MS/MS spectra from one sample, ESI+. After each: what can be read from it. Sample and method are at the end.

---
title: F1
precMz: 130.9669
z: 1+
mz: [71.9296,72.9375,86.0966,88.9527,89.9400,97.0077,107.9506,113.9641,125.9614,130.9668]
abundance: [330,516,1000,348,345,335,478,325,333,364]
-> Likely iron adduct ion: FeC2H5NO2+. Estimated probability 0.97. Retention 706 s.

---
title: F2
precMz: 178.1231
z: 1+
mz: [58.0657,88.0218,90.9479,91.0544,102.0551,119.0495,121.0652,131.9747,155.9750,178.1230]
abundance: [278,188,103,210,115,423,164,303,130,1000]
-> The ion is C11H16NO+. Retention 713 s.

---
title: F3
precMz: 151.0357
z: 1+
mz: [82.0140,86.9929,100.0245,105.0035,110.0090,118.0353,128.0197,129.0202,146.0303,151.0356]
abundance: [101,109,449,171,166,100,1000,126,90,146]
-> Likely magnesium adduct ion: MgC5H7N2O2+. Estimated probability 0.79. Retention 707 s.

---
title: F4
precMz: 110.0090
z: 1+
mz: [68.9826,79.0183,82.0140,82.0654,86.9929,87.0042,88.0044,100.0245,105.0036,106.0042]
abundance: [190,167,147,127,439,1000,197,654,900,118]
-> Likely magnesium adduct ion: MgC3H4NO2+. Estimated probability 0.88. Retention 711 s.

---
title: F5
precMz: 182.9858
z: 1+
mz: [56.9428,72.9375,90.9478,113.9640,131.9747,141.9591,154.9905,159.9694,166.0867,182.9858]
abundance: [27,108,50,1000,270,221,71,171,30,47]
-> Reads as inorganic or metal-containing ion. Estimated probability 0.80. Retention 706 s.

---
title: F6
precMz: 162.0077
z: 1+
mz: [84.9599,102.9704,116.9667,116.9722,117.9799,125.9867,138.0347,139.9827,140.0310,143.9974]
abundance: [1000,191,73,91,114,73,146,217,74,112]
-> Reads as inorganic or metal-containing ion. Estimated probability 0.80. Retention 710 s.

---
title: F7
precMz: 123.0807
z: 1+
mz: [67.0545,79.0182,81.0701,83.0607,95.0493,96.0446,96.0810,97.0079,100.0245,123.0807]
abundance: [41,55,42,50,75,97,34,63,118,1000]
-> Ion C8H11O+, likely [M+H]+ of C8H10O; structure open. Retention 712 s.

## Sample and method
Organism or sample type: Rattus norvegicus
Instrument: Q Exactive
Run details: sex: female
Project: Nicotine Feeding Response Metabolomics
